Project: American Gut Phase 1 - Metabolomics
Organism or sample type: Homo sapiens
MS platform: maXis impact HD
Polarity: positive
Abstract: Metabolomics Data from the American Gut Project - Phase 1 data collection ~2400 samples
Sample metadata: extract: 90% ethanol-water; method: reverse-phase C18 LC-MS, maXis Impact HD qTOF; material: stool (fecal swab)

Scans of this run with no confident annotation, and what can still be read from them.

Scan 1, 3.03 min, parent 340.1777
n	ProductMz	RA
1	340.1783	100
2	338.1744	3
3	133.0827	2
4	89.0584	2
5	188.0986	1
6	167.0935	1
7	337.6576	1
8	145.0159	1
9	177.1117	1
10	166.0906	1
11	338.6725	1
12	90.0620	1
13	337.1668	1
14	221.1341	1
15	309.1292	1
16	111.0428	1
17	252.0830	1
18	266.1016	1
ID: Unassigned.

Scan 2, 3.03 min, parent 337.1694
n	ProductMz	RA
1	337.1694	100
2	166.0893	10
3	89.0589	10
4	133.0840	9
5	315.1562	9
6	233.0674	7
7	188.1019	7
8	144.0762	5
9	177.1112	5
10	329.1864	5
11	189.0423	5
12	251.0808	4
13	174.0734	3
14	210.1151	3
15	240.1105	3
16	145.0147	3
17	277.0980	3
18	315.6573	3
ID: Fragments with one fitting formula: 144.0762 C5H10N3O2+, 89.0589 C4H9O2+.

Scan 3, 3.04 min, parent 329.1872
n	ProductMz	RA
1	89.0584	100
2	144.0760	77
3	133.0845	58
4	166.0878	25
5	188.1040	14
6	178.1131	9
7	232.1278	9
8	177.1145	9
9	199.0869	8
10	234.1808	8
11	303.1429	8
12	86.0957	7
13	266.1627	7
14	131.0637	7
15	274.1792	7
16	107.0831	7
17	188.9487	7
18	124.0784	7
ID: Fragments with one fitting formula: 86.0957 C5H12N+.

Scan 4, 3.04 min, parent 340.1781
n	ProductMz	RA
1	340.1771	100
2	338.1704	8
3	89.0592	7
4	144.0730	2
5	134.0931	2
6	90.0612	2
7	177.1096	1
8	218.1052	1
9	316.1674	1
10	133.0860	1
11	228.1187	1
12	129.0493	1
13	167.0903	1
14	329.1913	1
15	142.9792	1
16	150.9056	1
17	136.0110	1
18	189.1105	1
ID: Fragments with one fitting formula: 133.0860 C6H13O3+, 89.0592 C4H9O2+.

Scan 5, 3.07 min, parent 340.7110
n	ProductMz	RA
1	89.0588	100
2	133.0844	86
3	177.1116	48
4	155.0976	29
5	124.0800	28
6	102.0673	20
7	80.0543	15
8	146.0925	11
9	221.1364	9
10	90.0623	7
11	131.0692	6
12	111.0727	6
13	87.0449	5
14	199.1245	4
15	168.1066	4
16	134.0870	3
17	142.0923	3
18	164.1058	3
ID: Fragments with one fitting formula: 89.0588 C4H9O2+, 87.0449 C4H7O2+.

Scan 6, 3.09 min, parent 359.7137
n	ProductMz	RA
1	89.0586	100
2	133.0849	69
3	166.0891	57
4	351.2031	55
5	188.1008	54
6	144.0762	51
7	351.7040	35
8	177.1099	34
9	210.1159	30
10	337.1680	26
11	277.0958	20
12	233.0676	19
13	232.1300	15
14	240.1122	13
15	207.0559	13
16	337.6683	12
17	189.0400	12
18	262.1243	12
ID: Fragments with one fitting formula: 144.0762 C5H10N3O2+, 89.0586 C4H9O2+.

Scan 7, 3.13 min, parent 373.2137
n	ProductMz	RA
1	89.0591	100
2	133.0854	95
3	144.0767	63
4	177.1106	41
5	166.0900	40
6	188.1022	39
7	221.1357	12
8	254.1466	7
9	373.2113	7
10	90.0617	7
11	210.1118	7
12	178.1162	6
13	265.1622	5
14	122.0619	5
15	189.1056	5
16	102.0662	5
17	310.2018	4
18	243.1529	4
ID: Probably not a sample metabolite as such: magnesium adduct ion, MgC11H33N4O8+.

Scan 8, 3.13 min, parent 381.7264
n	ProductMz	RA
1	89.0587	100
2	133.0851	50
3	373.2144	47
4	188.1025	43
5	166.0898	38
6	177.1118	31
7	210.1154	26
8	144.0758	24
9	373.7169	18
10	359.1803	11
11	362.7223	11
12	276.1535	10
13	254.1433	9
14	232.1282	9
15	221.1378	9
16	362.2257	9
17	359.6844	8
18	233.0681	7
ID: Fragments with one fitting formula: 144.0758 C5H10N3O2+, 89.0587 C4H9O2+.

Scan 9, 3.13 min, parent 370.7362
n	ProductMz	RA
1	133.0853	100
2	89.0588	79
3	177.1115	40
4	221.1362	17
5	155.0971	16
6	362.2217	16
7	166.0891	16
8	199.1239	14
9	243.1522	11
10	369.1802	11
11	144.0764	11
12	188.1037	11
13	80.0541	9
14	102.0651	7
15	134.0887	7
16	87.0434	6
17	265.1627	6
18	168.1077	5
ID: Fragments with one fitting formula: 102.0651 C3H8N3O+, 89.0588 C4H9O2+, 87.0434 C4H7O2+.

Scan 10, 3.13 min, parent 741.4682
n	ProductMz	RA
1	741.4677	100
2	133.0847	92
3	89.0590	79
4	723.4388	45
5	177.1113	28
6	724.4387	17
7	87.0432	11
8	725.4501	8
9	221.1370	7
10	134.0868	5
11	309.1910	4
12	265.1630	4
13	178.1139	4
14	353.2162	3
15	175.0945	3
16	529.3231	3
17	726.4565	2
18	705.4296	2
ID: Mass differences fit NH3 to 724.4387. Fragments with one fitting formula: 89.0590 C4H9O2+, 87.0432 C4H7O2+.

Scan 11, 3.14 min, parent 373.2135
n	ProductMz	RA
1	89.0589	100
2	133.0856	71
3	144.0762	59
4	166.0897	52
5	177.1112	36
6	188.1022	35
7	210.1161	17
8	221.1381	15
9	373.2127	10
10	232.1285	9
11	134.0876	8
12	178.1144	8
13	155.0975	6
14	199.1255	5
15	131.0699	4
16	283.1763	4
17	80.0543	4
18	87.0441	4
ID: Probably not a sample metabolite as such: magnesium adduct ion, MgC11H33N4O8+.

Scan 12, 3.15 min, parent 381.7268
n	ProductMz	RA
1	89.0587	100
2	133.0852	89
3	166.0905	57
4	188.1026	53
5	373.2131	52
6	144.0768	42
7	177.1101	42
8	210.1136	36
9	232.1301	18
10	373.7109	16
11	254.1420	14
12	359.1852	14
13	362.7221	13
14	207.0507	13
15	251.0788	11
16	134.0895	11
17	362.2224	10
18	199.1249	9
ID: Fragments with one fitting formula: 89.0587 C4H9O2+.

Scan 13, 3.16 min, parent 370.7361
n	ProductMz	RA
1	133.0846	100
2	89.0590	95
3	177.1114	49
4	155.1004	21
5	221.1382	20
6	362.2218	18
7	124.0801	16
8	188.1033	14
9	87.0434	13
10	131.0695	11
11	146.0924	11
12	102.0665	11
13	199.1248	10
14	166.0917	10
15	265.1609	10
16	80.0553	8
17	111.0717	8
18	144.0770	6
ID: Fragments with one fitting formula: 89.0590 C4H9O2+, 87.0434 C4H7O2+.

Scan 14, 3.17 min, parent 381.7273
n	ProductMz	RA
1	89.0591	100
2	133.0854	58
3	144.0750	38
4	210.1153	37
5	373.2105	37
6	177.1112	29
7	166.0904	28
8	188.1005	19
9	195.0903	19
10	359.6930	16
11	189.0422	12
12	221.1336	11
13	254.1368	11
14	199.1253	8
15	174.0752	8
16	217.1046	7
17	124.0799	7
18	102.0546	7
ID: Fragments with one fitting formula: 102.0546 C4H8NO2+, 89.0591 C4H9O2+.

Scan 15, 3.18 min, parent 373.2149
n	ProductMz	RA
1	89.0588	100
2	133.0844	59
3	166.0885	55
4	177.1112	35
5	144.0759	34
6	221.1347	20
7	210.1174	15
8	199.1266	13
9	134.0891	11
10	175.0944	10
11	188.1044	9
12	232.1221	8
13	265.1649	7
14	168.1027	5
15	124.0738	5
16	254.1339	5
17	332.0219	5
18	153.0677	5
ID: Probably not a sample metabolite as such: magnesium adduct ion, MgC11H33N4O8+.
